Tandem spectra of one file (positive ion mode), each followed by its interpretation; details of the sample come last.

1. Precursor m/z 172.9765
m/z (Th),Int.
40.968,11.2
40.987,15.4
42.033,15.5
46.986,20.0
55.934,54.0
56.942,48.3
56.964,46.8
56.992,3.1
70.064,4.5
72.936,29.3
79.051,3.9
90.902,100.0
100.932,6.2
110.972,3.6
Likely inorganic or metal-containing ion. (p = 0.80). It comes off at 0.7 min.

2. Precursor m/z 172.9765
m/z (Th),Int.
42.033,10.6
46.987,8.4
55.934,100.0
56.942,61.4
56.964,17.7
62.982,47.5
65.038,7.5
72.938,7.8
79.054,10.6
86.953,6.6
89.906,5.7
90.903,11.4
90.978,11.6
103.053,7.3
Likely inorganic or metal-containing ion. (p = 0.80). It comes off at 0.7 min.

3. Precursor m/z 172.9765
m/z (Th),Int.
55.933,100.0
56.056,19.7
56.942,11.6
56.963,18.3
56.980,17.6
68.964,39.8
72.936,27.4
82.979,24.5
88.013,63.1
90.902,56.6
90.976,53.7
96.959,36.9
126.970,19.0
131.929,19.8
Likely inorganic or metal-containing ion. (p = 0.80). It comes off at 0.7 min.

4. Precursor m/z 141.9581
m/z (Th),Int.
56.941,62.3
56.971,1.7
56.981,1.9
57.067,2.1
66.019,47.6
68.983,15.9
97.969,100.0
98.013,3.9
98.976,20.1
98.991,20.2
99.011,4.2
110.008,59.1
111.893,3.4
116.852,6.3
Likely inorganic or metal-containing ion. (p = 0.80). It comes off at 0.4 min.

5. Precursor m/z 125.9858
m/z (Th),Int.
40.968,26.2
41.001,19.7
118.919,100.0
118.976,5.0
Likely inorganic or metal-containing ion. This scan alone may not settle the call. (p = 0.77). It comes off at 0.7 min.

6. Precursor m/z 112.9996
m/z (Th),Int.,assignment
46.968,14.3,
62.962,100.0,
62.992,4.2,
63.067,1.1,
63.907,1.5,
80.974,14.4,H2O3P+ loss of CH4O
Tentatively Methyl dihydrogen phosphate, COP(=O)(O)O (CH5O4P, [M+H]+). Likely class: Organic phosphoric acids and derivatives. (p = 0.59). It comes off at 0.5 min.
Candidates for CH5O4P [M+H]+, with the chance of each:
Methyl dihydrogen phosphate, COP(=O)(O)O 0.59
not listed 0.41

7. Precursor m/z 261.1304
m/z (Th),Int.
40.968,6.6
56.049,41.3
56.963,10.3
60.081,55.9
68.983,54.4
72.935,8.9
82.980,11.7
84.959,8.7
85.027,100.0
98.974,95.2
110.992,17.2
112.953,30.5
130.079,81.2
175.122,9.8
Best ion formula, uncertain: C10H22NaO6+. This ion alone may not settle the call. Much of the strong signal is not assigned to this ion. It comes off at 0.7 min.

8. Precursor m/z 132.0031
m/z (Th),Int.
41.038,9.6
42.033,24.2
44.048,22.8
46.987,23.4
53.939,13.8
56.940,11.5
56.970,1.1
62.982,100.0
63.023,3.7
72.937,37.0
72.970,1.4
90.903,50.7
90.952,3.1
Likely inorganic or metal-containing ion. (p = 0.80). It comes off at 0.7 min.

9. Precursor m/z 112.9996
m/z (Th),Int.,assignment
43.016,1.3,
46.966,2.3,
64.979,11.2,
80.971,2.6,
94.989,100.0,CH4O3P+ loss of H2O
95.039,2.7,
112.998,10.1,
[M+H]+ of CH5O4P, probably Methyl dihydrogen phosphate, COP(=O)(O)O. Likely class: Organic phosphoric acids and derivatives. (p = 0.80). It comes off at 0.6 min.
Candidates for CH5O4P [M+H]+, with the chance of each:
Methyl dihydrogen phosphate, COP(=O)(O)O 0.80
not listed 0.20

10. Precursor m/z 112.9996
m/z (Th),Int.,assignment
62.963,100.0,
62.991,3.1,
80.972,46.2,
80.999,3.0,
81.021,1.6,
94.988,10.5,CH4O3P+ loss of H2O
Tentatively Methyl dihydrogen phosphate, COP(=O)(O)O (CH5O4P, [M+H]+). (p = 0.59). It comes off at 0.6 min.
Candidates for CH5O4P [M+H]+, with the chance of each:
Methyl dihydrogen phosphate, COP(=O)(O)O 0.59
not listed 0.41

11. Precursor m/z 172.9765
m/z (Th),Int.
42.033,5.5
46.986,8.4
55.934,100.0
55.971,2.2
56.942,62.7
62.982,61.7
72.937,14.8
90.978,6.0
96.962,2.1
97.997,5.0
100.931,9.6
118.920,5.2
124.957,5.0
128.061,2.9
Likely inorganic or metal-containing ion. (p = 0.80). It comes off at 0.4 min.

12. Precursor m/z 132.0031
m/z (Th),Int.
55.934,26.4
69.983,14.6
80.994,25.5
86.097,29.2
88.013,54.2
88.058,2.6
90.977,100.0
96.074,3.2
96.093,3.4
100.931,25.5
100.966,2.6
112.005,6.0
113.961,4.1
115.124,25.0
Probably not a sample metabolite as such: salt cluster ion, C3H4NO2Na2+. This scan alone may not settle the call. (p = 0.95). It comes off at 0.4 min.

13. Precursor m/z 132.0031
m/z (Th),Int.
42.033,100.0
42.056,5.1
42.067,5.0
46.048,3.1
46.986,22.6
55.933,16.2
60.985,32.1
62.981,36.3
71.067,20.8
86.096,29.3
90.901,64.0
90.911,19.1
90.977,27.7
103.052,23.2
Likely inorganic or metal-containing ion. (p = 0.80). It comes off at 0.7 min.

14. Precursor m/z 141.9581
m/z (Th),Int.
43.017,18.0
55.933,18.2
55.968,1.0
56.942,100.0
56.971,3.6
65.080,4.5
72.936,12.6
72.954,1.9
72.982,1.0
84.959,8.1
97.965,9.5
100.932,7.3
Likely inorganic or metal-containing ion. (p = 0.80). It comes off at 0.4 min.

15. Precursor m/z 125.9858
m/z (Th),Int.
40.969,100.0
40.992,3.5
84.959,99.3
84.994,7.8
Likely inorganic or metal-containing ion. This scan alone may not settle the call. (p = 0.73). It comes off at 0.4 min.

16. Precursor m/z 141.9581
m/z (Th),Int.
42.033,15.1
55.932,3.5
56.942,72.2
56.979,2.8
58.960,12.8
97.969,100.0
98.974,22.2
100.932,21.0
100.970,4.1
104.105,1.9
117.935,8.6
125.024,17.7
Likely inorganic or metal-containing ion. (p = 0.80). It comes off at 0.3 min.

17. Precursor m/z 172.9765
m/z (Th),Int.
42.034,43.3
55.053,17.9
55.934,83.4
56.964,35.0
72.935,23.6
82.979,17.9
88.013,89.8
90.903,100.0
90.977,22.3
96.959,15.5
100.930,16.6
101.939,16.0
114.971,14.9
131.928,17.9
Likely inorganic or metal-containing ion. (p = 0.80). It comes off at 0.7 min.

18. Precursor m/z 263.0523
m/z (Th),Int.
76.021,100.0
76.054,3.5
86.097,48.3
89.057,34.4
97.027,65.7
Tentative formulas, best first: C9H15N2O3S2+ (score 0.10, explains 76%). Low-mass fragments fit 86.097 C5H12N+. It comes off at 0.6 min.

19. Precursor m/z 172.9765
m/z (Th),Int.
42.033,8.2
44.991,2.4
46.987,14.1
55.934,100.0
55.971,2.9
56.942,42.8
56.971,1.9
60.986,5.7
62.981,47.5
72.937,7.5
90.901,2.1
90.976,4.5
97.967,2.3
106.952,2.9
Likely inorganic or metal-containing ion. (p = 0.80). It comes off at 0.3 min.

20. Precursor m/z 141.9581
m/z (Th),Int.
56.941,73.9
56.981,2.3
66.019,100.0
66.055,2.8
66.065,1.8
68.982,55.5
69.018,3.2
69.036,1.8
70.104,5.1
Likely inorganic or metal-containing ion. (p = 0.80). It comes off at 0.4 min.

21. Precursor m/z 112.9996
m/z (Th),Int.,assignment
62.961,2.1,
64.978,6.4,
69.046,3.4,
80.973,25.4,H2O3P+ loss of CH4O
81.003,1.4,
94.989,100.0,CH4O3P+ loss of H2O
95.026,3.7,
95.069,1.1,
113.001,10.7,CH6O4P+ precursor
[M+H]+ of CH5O4P, probably Methyl dihydrogen phosphate, COP(=O)(O)O. (p = 0.79). It comes off at 0.5 min.
Candidates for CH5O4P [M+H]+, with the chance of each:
Methyl dihydrogen phosphate, COP(=O)(O)O 0.79
not listed 0.21

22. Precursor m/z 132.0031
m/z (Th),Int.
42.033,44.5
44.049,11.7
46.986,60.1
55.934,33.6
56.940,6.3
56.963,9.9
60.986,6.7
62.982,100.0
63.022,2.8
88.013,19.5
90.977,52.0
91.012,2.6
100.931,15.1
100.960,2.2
Likely inorganic or metal-containing ion. (p = 0.80). It comes off at 0.4 min.

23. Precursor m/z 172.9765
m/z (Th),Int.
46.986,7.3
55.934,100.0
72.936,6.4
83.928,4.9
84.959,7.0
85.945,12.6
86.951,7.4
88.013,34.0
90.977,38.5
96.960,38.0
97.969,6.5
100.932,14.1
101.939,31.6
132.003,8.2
Likely inorganic or metal-containing ion. (p = 0.80). It comes off at 0.3 min.

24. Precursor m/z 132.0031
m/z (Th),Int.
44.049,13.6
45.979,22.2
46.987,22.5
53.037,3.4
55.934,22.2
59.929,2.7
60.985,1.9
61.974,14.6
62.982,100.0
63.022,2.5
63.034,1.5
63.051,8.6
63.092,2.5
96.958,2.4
Likely inorganic or metal-containing ion. (p = 0.80). It comes off at 0.3 min.

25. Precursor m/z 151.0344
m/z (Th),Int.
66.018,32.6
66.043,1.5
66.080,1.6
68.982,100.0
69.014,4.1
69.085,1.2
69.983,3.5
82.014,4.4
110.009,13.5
Best ion formula, uncertain: C3H7N2O5+. This ion alone may not settle the call. Much of the strong signal is not assigned to this ion. It comes off at 0.4 min.

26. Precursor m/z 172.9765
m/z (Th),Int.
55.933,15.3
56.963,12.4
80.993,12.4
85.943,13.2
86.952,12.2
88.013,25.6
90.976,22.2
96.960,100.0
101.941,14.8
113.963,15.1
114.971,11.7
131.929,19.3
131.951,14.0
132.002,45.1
Probably not a sample metabolite as such: iron adduct ion, FeC4H7NO3+. (p = 0.95). It comes off at 0.7 min.

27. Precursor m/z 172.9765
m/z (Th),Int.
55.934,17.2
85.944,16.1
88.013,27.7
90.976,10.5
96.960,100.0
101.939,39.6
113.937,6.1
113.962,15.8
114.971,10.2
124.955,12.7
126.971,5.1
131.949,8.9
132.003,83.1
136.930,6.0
Likely inorganic or metal-containing ion. (p = 0.80). It comes off at 0.4 min.

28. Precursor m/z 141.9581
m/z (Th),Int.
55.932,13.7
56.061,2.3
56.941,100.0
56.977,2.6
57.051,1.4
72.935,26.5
Likely inorganic or metal-containing ion. (p = 0.80). It comes off at 0.4 min.

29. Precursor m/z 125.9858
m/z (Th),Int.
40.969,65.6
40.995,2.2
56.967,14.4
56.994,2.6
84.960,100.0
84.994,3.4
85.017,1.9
Likely inorganic or metal-containing ion. (p = 0.80). It comes off at 0.7 min.

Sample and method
Species: Thapsia garganica
Preparation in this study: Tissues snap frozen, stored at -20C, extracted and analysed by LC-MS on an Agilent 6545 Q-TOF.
Title: Thapsia Chemical Defense
